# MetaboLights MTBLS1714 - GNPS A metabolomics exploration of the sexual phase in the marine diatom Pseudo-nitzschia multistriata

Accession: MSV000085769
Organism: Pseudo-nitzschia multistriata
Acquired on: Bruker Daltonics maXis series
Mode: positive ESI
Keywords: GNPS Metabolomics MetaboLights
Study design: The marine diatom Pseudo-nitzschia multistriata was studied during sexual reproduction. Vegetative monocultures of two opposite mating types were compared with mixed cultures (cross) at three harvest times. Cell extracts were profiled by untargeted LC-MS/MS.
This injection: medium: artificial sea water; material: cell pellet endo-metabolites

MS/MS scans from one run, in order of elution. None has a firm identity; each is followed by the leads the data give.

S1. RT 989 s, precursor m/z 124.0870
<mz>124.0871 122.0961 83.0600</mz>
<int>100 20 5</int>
Tentative composition C6H10N3+.

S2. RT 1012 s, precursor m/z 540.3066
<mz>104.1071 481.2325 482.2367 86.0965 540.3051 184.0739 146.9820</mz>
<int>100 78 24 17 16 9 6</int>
Likely formula C26H48NO7P ([M+Na]+, ion C26H48NNaO7P+). Likely class: Glycerophospholipids.
Peak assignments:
- 540.3051 precursor
- 481.2325 C23H39NaO7P+ (C3H9N lost)
- 146.9820 C2H5NaO4P+
- 104.1071 C5H14NO+
- 86.0965 C5H12N+

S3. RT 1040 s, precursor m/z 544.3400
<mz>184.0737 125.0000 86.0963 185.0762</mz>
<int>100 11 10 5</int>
A weak lead: LPC 20:4, C28H50NO7P, [M+H]+.
Peak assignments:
- 184.0737 C5H15NO4P+
- 125.0000 C2H6O4P+
- 86.0963 C5H12N+

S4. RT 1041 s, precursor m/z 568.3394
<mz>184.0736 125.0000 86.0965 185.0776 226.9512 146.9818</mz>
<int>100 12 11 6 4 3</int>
Probably LPC 22:6, C30H50NO7P, as [M+H]+.
Peak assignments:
- 184.0736 C5H15NO4P+
- 125.0000 C2H6O4P+
- 86.0965 C5H12N+

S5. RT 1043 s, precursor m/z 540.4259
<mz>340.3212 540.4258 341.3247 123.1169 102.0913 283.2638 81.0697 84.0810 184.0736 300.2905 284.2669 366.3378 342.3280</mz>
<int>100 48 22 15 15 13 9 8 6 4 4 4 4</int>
Likely formula C31H57NO6 ([M+H]+, ion C31H58NO6+). Likely class: Fatty Acyls.
Ranked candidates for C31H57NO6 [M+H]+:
- CCCCCCCCCCCCCCCC(=O)OCCN1C(C)(C)CC(OC(=O)CCC(=O)O)CC1(C)C (in silico): 0.23
- not listed: 0.77
Peak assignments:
- 540.4258 precursor
- 340.3212 C21H42NO2+
- 300.2905 C18H38NO2+
- 283.2638 C18H35O2+
- 123.1169 C9H15+
- 102.0913 C5H12NO+
- 84.0810 C5H10N+
- 81.0697 C6H9+

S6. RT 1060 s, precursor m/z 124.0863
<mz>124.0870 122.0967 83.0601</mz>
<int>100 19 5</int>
Tentative composition C6H10N3+.

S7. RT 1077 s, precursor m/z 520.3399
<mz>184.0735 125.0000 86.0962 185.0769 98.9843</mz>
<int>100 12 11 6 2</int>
Probably LPC 18:2, C26H50NO7P, as [M+H]+.
Peak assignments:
- 184.0735 C5H15NO4P+
- 125.0000 C2H6O4P+
- 86.0962 C5H12N+

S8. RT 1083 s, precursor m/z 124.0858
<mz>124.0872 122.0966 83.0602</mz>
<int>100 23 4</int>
Likely formula C6H9N3 ([M+H]+, ion C6H10N3+).

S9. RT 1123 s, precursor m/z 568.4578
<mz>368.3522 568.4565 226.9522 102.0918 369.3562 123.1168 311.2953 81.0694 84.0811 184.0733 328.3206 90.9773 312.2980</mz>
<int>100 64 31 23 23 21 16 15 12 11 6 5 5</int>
Likely formula C33H61NO6 ([M+H]+, ion C33H62NO6+). Likely class: Fatty Acyls. A better scan would help confirm this.
Ranked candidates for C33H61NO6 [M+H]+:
- CCCCCCCCCCCCCCCCCC(=O)OCCN1C(C)(C)CC(OC(=O)CCC(=O)O)CC1(C)C (in silico): 0.18
- not listed: 0.82
Peak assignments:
- 568.4565 precursor
- 368.3522 C23H46NO2+
- 328.3206 C20H42NO2+
- 311.2953 C20H39O2+
- 184.0733 C9H12O4+•
- 123.1168 C9H15+
- 102.0918 C5H12NO+
- 84.0811 C5H10N+
- 81.0694 C6H9+

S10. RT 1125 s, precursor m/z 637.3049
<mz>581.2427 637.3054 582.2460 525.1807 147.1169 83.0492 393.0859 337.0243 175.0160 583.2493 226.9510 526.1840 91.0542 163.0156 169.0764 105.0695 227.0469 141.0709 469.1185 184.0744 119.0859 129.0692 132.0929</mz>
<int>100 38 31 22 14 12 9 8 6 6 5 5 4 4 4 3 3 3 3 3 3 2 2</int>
Tentative composition C33H51O8P2+.
Ranked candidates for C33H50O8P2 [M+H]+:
- CC(C)(C)c1ccc(OP2(=O)OCC3(CO2)COP(=O)(Oc2ccc(C(C)(C)C)cc2C(C)(C)C)OC3)c(C(C)(C)C)c1: 0.48
- not listed: 0.52
Peak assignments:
- 637.3054 precursor
- 581.2427 C29H43O8P2+ (C4H8 lost)
- 525.1807 C25H35O8P2+
- 393.0859 C15H23O8P2+
- 337.0243 C11H15O8P2+
- 226.9510 C4H5O7P2+
- 175.0160 C6H8O4P+
- 163.0156 C5H8O4P+
- 147.1169 C11H15+
- 91.0542 C7H7+
- 83.0492 C5H7O+

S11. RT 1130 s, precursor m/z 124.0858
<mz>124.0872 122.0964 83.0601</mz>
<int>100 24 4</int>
Likely formula C6H9N3 ([M+H]+, ion C6H10N3+).

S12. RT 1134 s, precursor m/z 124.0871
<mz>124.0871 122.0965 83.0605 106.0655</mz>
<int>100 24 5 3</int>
Tentative composition C6H10N3+.

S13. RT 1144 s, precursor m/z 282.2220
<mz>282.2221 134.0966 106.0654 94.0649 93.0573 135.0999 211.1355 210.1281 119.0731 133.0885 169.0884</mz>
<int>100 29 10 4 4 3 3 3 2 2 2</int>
Tentatively N-phenyl-4-(2,4,4-trimethylpentan-2-yl)aniline, CC(C)(C)CC(C)(C)c1ccc(Nc2ccccc2)cc1 (C20H27N, [M+H]+). Likely class: Benzene and substituted derivatives.
Ranked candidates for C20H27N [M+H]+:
- N-phenyl-4-(2,4,4-trimethylpentan-2-yl)aniline, CC(C)(C)CC(C)(C)c1ccc(Nc2ccccc2)cc1: 0.55
- DBDPA, CC(C)(C)c1ccc(Nc2ccc(C(C)(C)C)cc2)cc1: 0.10
- 4-(2-methylheptan-2-yl)-N-phenylaniline, CCCCCC(C)(C)c1ccc(Nc2ccccc2)cc1: 0.06
- not listed: 0.29
Peak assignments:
- 282.2221 precursor
- 211.1355 C15H17N+•
- 210.1281 C15H16N+ (C5H12 lost)
- 134.0966 C9H12N+
- 106.0654 C7H8N+
- 94.0649 C6H8N+
- 93.0573 C6H7N+•

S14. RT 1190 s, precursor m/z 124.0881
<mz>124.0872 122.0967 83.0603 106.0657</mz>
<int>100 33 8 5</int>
Likely formula C6H9N3 ([M+H]+, ion C6H10N3+).

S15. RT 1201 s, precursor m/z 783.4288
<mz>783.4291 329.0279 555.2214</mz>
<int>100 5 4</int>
Tentative composition C42H64NaO12+.
Peak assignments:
- 783.4291 precursor
- 555.2214 C28H36NaO10+

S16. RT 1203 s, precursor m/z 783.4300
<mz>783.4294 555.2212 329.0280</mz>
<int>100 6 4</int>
Tentative composition C42H64NaO12+.
Peak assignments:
- 783.4294 precursor
- 555.2212 C28H36NaO10+
